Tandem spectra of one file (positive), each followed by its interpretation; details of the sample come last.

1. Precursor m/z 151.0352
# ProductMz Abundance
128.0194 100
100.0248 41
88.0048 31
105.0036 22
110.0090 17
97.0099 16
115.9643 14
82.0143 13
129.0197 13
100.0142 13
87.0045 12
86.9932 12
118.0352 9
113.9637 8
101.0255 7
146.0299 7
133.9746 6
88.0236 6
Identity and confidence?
Probably not a sample metabolite as such: magnesium adduct ion, MgC5H7N2O2+. A better scan would help confirm this. (p = 0.77). Retention 333 s.

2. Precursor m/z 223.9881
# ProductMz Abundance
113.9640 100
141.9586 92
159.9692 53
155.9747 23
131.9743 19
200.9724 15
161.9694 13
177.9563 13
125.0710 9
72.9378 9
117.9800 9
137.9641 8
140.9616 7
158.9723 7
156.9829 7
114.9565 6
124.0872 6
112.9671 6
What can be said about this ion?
Reads as inorganic or metal-containing ion. (p = 0.80). Retention 334 s.

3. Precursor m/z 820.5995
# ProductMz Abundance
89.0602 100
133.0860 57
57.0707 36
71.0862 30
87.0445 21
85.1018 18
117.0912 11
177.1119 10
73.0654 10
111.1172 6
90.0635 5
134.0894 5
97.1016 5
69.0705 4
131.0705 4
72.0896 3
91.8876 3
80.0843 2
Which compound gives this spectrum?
Ion C40H86NO15+, likely [M+NH4]+ of C40H82O15; structure open. (p = 0.87). Retention 334 s.
Fragment ions: 57.0707 C4H9+ | 71.0862 C5H11+ | 73.0654 C4H9O+ | 85.1018 C6H13+ | 87.0445 C4H7O2+ | 89.0602 C4H9O2+ | 97.1016 C7H13+ | 111.1172 C8H15+ | 117.0912 C6H13O2+ | 133.0860 C6H13O3+ | 177.1119 C8H17O4+
Possible structures for C40H82O15 [M+NH4]+ (probability): CCCCCCCCCCCCOCCOCCOCCOCCOCCOCCOCCOCCOCCOCCOCCOCCOCCOCCO (0.42) | other (0.58)

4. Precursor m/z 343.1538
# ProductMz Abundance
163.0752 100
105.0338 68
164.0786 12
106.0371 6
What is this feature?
[M+H]+ of C20H22O5; best candidate, uncertain: Di(propylene glycol) dibenzoate, CC(COCC(C)OC(=O)c1ccccc1)OC(=O)c1ccccc1. Class: Benzene and substituted derivatives. (p = 0.61). Retention 336 s.
Fragment ions: 105.0338 C7H5O+ | 163.0752 C10H11O2+
Possible structures for C20H22O5 [M+H]+ (probability): Di(propylene glycol) dibenzoate, CC(COCC(C)OC(=O)c1ccccc1)OC(=O)c1ccccc1 (0.61) | 2-(2-benzoyloxypropoxy)propyl benzoate, CC(COC(=O)c1ccccc1)OCC(C)OC(=O)c1ccccc1 (0.11) | 3-(3-benzoyloxypropoxy)propyl benzoate, O=C(OCCCOCCCOC(=O)c1ccccc1)c1ccccc1 (0.10) | 2-(1-benzoyloxypropan-2-yloxy)propyl benzoate, CC(COC(=O)c1ccccc1)OC(C)COC(=O)c1ccccc1 (0.09) | other (0.09)

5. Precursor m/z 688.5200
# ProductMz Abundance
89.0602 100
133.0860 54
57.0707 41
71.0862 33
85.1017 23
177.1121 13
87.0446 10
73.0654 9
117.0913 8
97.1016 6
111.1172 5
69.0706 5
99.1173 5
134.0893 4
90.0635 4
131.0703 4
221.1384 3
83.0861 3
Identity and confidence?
[M+NH4]+ of C34H70O12; a weak lead is CCCCCCCCCCCCOCCOCCOCCOCCOCCOCCOCCOCCOCCOCCOCCO or something close to it. Class: Organooxygen compounds. (p = 0.57). Retention 338 s.
Fragment ions: 57.0707 C4H9+ | 69.0706 C5H9+ | 71.0862 C5H11+ | 73.0654 C4H9O+ | 85.1017 C6H13+ | 87.0446 C4H7O2+ | 89.0602 C4H9O2+ | 97.1016 C7H13+ | 99.1173 C7H15+ | 111.1172 C8H15+ | 117.0913 C6H13O2+ | 133.0860 C6H13O3+ | 177.1121 C8H17O4+
Possible structures for C34H70O12 [M+NH4]+ (probability): CCCCCCCCCCCCOCCOCCOCCOCCOCCOCCOCCOCCOCCOCCOCCO (0.57) | other (0.43)

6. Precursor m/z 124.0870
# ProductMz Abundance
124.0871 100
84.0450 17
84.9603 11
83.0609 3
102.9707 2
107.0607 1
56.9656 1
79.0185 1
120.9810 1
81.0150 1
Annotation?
The ion is C6H10N3+. A better scan would help confirm this. Retention 338 s.

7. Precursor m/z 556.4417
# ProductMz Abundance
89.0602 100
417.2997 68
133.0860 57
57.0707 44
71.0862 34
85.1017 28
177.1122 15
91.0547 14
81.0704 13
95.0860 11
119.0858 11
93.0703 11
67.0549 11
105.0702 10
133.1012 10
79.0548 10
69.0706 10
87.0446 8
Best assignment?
[M+NH4]+ of C28H58O9; a weak lead is Octaethylene glycol monododecyl ether, CCCCCCCCCCCCOCCOCCOCCOCCOCCOCCOCCOCCO or something close to it. Class: Organooxygen compounds. (p = 0.52). Retention 338 s.
Fragment ions: 57.0707 C4H9+ | 67.0549 C5H7+ | 69.0706 C5H9+ | 71.0862 C5H11+ | 79.0548 C6H7+ | 81.0704 C6H9+ | 85.1017 C6H13+ | 87.0446 C4H7O2+ | 89.0602 C4H9O2+ | 91.0547 C7H7+ | 93.0703 C7H9+ | 95.0860 C7H11+ | 105.0702 C8H9+ | 119.0858 C9H11+ | 133.0860 C6H13O3+ | 133.1012 C10H13+ | 177.1122 C8H17O4+
Possible structures for C28H58O9 [M+NH4]+ (probability): Octaethylene glycol monododecyl ether, CCCCCCCCCCCCOCCOCCOCCOCCOCCOCCOCCOCCO (0.42) | other (0.58)

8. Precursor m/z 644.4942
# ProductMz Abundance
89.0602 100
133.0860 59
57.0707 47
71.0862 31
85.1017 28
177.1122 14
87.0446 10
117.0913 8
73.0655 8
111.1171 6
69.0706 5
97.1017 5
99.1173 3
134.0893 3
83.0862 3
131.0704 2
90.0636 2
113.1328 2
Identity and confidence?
[M+NH4]+ of C32H66O11; a weak lead is CCCCCCCCCCCCOCCOCCOCCOCCOCCOCCOCCOCCOCCOCCO or something close to it. Class: Organooxygen compounds. (p = 0.54). Retention 339 s.
Fragment ions: 57.0707 C4H9+ | 69.0706 C5H9+ | 71.0862 C5H11+ | 73.0655 C4H9O+ | 85.1017 C6H13+ | 87.0446 C4H7O2+ | 89.0602 C4H9O2+ | 97.1017 C7H13+ | 111.1171 C8H15+ | 117.0913 C6H13O2+ | 133.0860 C6H13O3+ | 177.1122 C8H17O4+
Possible structures for C32H66O11 [M+NH4]+ (probability): CCCCCCCCCCCCOCCOCCOCCOCCOCCOCCOCCOCCOCCOCCO (0.54) | other (0.46)

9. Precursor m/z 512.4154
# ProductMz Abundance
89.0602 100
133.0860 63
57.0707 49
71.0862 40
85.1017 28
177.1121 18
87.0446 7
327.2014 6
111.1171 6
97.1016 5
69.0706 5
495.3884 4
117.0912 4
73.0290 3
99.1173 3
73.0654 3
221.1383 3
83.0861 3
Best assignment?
[M+NH4]+ of C26H54O8; a weak lead is Dodecylheptaglycol, CCCCCCCCCCCCOCCOCCOCCOCCOCCOCCOCCO or something close to it. Class: Organooxygen compounds. (p = 0.54). Retention 339 s.
Fragment ions: 57.0707 C4H9+ | 69.0706 C5H9+ | 71.0862 C5H11+ | 85.1017 C6H13+ | 87.0446 C4H7O2+ | 89.0602 C4H9O2+ | 97.1016 C7H13+ | 111.1171 C8H15+ | 117.0912 C6H13O2+ | 133.0860 C6H13O3+ | 177.1121 C8H17O4+ | 327.2014 C14H31O8+
Possible structures for C26H54O8 [M+NH4]+ (probability): Dodecylheptaglycol, CCCCCCCCCCCCOCCOCCOCCOCCOCCOCCOCCO (0.54) | other (0.46)

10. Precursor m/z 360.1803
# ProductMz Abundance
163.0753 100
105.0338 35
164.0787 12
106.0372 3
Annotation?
[M+NH4]+ of C20H22O5; best candidate, uncertain: Di(propylene glycol) dibenzoate, CC(COCC(C)OC(=O)c1ccccc1)OC(=O)c1ccccc1. Class: Benzene and substituted derivatives. (p = 0.63). Retention 339 s.
Fragment ions: 105.0338 C7H5O+ | 163.0753 C10H11O2+
Possible structures for C20H22O5 [M+NH4]+ (probability): Di(propylene glycol) dibenzoate, CC(COCC(C)OC(=O)c1ccccc1)OC(=O)c1ccccc1 (0.63) | 2-(2-benzoyloxypropoxy)propyl benzoate, CC(COC(=O)c1ccccc1)OCC(C)OC(=O)c1ccccc1 (0.14) | 2-(1-benzoyloxypropan-2-yloxy)propyl benzoate, CC(COC(=O)c1ccccc1)OC(C)COC(=O)c1ccccc1 (0.06) | 3-(3-benzoyloxypropoxy)propyl benzoate, O=C(OCCCOCCCOC(=O)c1ccccc1)c1ccccc1 (0.04) | other (0.13)

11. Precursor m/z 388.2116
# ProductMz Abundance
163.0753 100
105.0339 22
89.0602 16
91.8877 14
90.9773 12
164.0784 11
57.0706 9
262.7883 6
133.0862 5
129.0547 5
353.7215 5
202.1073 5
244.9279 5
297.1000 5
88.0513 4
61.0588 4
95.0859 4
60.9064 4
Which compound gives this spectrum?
Best ion formula, uncertain: C22H30NO5+. (p = 0.90). Retention 340 s.
Fragment ions: 57.0706 C4H9+ | 95.0859 C7H11+ | 105.0339 C7H5O+ | 129.0547 C6H9O3+ | 163.0753 C10H11O2+ | 202.1073 C9H16NO4+

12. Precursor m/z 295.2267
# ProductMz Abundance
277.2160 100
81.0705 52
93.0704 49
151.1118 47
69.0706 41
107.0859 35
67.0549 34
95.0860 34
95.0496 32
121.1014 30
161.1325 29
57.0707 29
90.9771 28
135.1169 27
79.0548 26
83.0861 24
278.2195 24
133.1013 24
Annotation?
Ion C18H31O3+, likely [M+H]+ of C18H30O3; structure open. Class: Fatty Acyls. (p = 0.97). Retention 341 s.
Fragment ions: 57.0707 C4H9+ | 67.0549 C5H7+ | 69.0706 C5H9+ | 79.0548 C6H7+ | 81.0705 C6H9+ | 83.0861 C6H11+ | 93.0704 C7H9+ | 95.0496 C6H7O+ | 95.0860 C7H11+ | 107.0859 C8H11+ | 121.1014 C9H13+ | 133.1013 C10H13+ | 135.1169 C10H15+ | 151.1118 C10H15O+ | 161.1325 C12H17+ | 277.2160 C18H29O2+

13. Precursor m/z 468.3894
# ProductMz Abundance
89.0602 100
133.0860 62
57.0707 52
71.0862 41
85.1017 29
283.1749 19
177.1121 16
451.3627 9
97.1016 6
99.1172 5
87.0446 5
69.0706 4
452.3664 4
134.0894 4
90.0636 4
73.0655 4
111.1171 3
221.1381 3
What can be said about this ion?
[M+NH4]+ of C24H50O7; a weak lead is Hexaethylene glycol monododecyl ether, CCCCCCCCCCCCOCCOCCOCCOCCOCCOCCO or something close to it. Class: Organooxygen compounds. (p = 0.57). Retention 341 s.
Fragment ions: 57.0707 C4H9+ | 69.0706 C5H9+ | 71.0862 C5H11+ | 85.1017 C6H13+ | 87.0446 C4H7O2+ | 97.1016 C7H13+ | 99.1172 C7H15+ | 283.1749 C12H27O7+ | 451.3627 C24H51O7+
Possible structures for C24H50O7 [M+NH4]+ (probability): Hexaethylene glycol monododecyl ether, CCCCCCCCCCCCOCCOCCOCCOCCOCCOCCO (0.57) | other (0.43)

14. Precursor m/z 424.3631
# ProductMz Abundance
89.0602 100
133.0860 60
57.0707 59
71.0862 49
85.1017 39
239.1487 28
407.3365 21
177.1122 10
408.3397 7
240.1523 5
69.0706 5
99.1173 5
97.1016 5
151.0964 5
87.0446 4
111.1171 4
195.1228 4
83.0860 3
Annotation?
[M+NH4]+ of C22H46O6; a weak lead is Laureth-5, CCCCCCCCCCCCOCCOCCOCCOCCOCCO or something close to it. Class: Organooxygen compounds. (p = 0.69). Retention 342 s.
Fragment ions: 57.0707 C4H9+ | 69.0706 C5H9+ | 71.0862 C5H11+ | 85.1017 C6H13+ | 87.0446 C4H7O2+ | 97.1016 C7H13+ | 99.1173 C7H15+ | 111.1171 C8H15+ | 151.0964 C6H15O4+ | 239.1487 C10H23O6+ | 407.3365 C22H47O6+
Possible structures for C22H46O6 [M+NH4]+ (probability): Laureth-5, CCCCCCCCCCCCOCCOCCOCCOCCOCCO (0.69) | CCCCCC(C)CCCCCOCCOCCOCCOCCOCCO (0.07) | CCCCCCCCC(C)CCOCCOCCOCCOCCOCCO (0.06) | CCCCCCC(C)CCCCOCCOCCOCCOCCOCCO (0.03) | other (0.15)

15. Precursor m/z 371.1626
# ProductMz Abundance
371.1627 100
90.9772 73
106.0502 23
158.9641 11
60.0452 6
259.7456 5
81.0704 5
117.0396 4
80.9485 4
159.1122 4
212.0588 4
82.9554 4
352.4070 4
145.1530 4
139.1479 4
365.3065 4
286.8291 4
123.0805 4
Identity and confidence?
Low-mass fragments fit 139.1479 C10H19+, 106.0502 C3H8NO3+, 81.0704 C6H9+. Retention 343 s.

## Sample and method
Species: Homo sapiens
Acquired on: Q Exactive
Study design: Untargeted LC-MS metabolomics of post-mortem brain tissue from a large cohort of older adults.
Material: brain tissue
Project: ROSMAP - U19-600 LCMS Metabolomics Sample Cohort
